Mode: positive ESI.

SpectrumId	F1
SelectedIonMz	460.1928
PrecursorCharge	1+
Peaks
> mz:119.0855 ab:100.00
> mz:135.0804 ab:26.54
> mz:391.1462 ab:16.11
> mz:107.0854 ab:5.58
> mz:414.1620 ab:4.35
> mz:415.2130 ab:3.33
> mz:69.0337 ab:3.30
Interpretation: Fragments with one fitting formula: 135.0804 C9H11O+, 119.0855 C9H11+, 107.0854 C8H11+. Tentative formulas, best first: C19H30N3O10+ (score 0.18, explains 89%). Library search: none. RT = 5.5 min

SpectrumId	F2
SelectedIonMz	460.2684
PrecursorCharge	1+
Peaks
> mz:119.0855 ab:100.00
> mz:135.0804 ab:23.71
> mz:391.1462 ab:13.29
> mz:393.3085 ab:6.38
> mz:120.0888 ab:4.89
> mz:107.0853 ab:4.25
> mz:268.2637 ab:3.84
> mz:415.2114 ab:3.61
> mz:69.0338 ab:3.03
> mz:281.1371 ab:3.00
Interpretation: Fragments with one fitting formula: 135.0804 C9H11O+, 119.0855 C9H11+. Tentative formulas, best first: C26H38NO6+ (score 0.35, explains 67%). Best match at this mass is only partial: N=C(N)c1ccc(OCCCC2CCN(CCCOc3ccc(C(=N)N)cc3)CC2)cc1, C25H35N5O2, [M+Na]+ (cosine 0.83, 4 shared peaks). RT = 5.5 min

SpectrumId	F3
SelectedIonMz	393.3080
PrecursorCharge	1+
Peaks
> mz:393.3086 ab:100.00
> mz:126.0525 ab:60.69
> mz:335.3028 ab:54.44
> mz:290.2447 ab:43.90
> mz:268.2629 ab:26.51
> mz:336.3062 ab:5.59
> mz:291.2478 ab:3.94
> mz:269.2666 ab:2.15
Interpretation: [M+Na]+ of C21H42N2O3; probably Myristamidopropyl betaine, CCCCCCCCCCCCCC(=O)NCCC[N+](C)(C)CC(=O)[O-] or a near isomer. (p = 0.74). RT = 5.6 min.
Candidates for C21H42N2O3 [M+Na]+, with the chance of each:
0.74 Myristamidopropyl betaine, CCCCCCCCCCCCCC(=O)NCCC[N+](C)(C)CC(=O)[O-]
0.26 other

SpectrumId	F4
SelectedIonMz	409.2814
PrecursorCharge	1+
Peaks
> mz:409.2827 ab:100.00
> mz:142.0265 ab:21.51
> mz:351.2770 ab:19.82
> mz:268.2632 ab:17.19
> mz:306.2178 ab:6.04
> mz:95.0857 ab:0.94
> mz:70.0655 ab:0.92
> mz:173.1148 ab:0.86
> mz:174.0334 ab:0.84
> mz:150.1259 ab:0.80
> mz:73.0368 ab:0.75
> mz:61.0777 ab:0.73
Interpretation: Ion formula probably C24H38N2NaO2+. This ion alone may not settle the call. (p = 0.52). RT = 5.6 min

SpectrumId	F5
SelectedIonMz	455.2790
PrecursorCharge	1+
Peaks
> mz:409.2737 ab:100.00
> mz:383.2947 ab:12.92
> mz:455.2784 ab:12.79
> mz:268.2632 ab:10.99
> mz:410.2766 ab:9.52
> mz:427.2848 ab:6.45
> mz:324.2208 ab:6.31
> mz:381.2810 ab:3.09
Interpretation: Precursor loses CH2O2 to 409.2737. Ion formula probably C28H39O5+. (p = 0.74). RT = 5.6 min

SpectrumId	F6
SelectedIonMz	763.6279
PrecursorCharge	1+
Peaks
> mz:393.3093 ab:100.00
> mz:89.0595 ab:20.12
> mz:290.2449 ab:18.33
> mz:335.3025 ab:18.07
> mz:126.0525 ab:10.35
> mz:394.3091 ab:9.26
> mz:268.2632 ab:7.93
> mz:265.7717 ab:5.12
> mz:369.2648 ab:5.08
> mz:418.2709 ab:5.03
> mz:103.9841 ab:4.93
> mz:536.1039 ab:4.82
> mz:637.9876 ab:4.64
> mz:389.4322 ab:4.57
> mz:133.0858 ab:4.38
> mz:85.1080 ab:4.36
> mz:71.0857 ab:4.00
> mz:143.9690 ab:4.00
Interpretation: Ion formula probably C42H84N4NaO6+. Class: Carboxylic acids and derivatives. (p = 0.80). RT = 5.6 min

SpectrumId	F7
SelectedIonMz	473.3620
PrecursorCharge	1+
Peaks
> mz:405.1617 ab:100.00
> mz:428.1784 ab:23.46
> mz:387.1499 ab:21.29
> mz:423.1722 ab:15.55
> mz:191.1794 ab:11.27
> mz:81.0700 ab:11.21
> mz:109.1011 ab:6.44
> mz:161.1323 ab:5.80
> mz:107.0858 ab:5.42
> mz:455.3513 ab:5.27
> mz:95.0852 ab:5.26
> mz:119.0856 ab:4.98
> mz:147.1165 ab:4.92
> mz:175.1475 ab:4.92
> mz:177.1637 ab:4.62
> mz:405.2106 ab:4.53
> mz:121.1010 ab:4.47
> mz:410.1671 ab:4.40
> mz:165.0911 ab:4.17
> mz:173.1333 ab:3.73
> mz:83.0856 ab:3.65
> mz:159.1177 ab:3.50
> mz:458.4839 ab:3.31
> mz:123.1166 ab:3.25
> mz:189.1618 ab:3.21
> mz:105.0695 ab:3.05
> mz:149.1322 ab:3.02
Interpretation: Likely formula C30H48O4 ([M+H]+, ion C30H49O4+). Some main peaks are unassigned, so the spectrum may be mixed. RT = 5.7 min

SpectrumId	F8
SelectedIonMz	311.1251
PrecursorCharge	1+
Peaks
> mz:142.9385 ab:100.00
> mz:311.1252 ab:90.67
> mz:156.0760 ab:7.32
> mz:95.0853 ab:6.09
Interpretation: Fragments with one fitting formula: 156.0760 C6H10N3O2+, 95.0853 C7H11+. No confident formula. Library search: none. RT = 5.7 min

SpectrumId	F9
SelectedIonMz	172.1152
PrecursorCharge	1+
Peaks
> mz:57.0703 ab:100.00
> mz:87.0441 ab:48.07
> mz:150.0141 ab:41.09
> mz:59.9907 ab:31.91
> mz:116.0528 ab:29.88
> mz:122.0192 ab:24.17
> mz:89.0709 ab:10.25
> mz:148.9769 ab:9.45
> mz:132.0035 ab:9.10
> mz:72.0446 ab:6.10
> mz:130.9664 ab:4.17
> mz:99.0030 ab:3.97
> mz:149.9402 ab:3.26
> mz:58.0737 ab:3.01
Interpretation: Precursor loses C4H8 to 116.0528. Likely formula C9H17NS ([M+H]+, ion C9H18NS+). (p = 0.73). RT = 5.7 min.
Candidates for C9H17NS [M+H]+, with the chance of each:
0.14 CC(C)CCCCCN=C=S (in silico)
0.06 1-isothiocyanatooctane, CCCCCCCCN=C=S
0.03 1-isothiocyanato-2,4,4-trimethylpentane, CC(CN=C=S)CC(C)(C)C
0.77 other

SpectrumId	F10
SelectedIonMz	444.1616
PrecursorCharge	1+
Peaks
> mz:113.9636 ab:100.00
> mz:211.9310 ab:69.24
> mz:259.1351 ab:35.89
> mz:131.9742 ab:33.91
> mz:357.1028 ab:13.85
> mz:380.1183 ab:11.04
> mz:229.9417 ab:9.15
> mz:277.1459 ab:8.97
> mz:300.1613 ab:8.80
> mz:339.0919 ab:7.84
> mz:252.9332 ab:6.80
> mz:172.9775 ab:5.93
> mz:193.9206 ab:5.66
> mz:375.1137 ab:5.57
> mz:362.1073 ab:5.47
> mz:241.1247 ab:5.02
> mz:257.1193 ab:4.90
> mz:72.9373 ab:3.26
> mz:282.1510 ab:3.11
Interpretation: Reads as iron adduct ion (FeC18H34N3O4S+). (p = 0.55). RT = 5.7 min

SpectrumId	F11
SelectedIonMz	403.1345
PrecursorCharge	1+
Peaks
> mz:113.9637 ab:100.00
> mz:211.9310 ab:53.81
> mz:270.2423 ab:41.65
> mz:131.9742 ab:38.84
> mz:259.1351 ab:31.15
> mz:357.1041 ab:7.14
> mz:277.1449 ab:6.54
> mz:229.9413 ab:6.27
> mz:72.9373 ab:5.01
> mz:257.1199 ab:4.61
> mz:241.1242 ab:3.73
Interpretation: Reads as iron adduct ion (FeC16H31N2O4S+). (p = 0.83). RT = 5.7 min

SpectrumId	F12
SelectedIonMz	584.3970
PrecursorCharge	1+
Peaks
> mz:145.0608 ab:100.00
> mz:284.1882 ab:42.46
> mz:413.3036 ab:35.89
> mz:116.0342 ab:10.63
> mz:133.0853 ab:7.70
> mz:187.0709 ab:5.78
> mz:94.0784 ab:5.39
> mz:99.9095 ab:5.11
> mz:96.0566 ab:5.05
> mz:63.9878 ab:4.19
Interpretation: Fragments with one fitting formula: 145.0608 C5H9N2O3+, 116.0342 C4H6NO3+. No confident formula. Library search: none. RT = 5.7 min

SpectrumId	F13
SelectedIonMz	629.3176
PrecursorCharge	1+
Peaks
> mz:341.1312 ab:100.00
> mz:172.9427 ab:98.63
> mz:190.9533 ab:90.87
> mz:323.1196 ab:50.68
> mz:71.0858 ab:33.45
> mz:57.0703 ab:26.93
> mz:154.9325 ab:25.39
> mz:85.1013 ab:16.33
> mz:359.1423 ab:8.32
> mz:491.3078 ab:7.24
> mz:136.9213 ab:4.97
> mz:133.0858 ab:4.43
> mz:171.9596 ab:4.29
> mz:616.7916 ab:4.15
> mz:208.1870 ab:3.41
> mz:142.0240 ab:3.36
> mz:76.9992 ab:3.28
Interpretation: Fragments with one fitting formula: 85.1013 C6H13+, 71.0858 C5H11+, 57.0703 C4H9+. No confident formula. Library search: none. RT = 5.7 min

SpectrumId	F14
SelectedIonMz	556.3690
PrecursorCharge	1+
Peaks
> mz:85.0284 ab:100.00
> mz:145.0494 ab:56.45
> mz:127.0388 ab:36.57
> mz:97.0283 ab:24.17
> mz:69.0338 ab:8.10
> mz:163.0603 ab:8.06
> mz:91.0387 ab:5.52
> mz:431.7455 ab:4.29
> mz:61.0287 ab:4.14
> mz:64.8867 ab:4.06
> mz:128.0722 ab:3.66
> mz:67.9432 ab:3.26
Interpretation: Fragments with one fitting formula: 127.0388 C6H7O3+, 97.0283 C5H5O2+, 91.0387 C3H7O3+, 85.0284 C4H5O2+, 69.0338 C4H5O+. No confident formula. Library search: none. RT = 5.9 min

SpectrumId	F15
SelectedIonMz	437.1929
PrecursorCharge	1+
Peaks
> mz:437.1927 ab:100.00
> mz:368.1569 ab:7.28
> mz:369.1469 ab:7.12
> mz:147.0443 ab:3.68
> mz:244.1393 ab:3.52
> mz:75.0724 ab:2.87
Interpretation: Ion formula probably C24H30NaO6+. RT = 5.9 min

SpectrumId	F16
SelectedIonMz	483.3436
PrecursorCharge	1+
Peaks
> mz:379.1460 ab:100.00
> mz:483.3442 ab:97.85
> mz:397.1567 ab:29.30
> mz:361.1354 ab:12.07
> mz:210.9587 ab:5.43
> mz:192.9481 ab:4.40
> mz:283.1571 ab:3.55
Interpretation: Composition C29H48NaO4+; not identified further. This ion alone may not settle the call. Some main peaks are unassigned, so the spectrum may be mixed. RT = 5.9 min

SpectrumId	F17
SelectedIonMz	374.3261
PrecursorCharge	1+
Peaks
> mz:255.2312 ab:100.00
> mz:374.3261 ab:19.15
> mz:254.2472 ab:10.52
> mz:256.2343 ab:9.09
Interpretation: [M]+ of C21H44NO4; a weak lead is bis(2-hydroxyethyl)-methyl-(2-tetradecanoyloxyethyl)azanium, CCCCCCCCCCCCCC(=O)OCC[N+](C)(CCO)CCO or something close to it. (p = 0.60). RT = 5.9 min.
Candidates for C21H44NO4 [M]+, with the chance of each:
0.60 bis(2-hydroxyethyl)-methyl-(2-tetradecanoyloxyethyl)azanium, CCCCCCCCCCCCCC(=O)OCC[N+](C)(CCO)CCO
0.40 other

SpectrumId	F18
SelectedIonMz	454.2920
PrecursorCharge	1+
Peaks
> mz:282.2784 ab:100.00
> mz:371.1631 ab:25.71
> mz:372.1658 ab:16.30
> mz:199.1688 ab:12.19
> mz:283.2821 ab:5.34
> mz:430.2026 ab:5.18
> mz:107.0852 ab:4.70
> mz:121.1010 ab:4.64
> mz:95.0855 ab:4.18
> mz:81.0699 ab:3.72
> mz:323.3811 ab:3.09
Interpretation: Ion formula probably C21H45NO7P+. (p = 0.84). RT = 6.0 min.
Candidates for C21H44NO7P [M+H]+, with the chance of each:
0.44 GPNAE 16:0, CCCCCCCCCCCCCCCC(=O)NCCOP(=O)(O)OCC(O)CO
0.56 other

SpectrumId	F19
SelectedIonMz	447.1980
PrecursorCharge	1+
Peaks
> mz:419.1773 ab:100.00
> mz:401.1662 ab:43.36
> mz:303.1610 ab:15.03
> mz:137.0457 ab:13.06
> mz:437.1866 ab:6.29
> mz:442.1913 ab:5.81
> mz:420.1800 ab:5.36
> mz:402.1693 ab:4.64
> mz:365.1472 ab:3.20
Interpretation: Fragments with one fitting formula: 137.0457 C5H5N4O+. Tentative formulas, best first: C19H32N6NaOS2+ (score 0.13, explains 70%). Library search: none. RT = 6.0 min

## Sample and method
Organism or sample type: Mus musculus
MS platform: Q Exactive
Preparation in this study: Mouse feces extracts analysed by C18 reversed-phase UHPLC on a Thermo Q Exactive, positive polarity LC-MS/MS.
Genotype: ob/ob leptin-deficient
Material: feces
Medium: normal chow diet
Dataset: SEED - Fpr1
